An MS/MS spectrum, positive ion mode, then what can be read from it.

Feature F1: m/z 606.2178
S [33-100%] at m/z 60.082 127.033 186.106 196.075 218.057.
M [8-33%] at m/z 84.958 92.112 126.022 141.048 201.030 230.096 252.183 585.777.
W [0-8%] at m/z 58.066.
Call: By mass alone: 60.082 C3H10N+, 58.066 C3H8N+. tR 3.2 min.

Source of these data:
Species: Theonella swinhoei
Mass spectrometer: Q Exactive
Study design: Extracts of Theonella swinhoei (white chemotype) sponges from Israel and Japan were analysed by LC-MS to study production of theonellamide peptides. Runs cover whole sponge, separated cell fractions and different extraction or acquisition settings.
Preparation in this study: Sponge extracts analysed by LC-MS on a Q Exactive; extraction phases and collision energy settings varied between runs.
Data set: Theonella swinhoei (white chemotype)
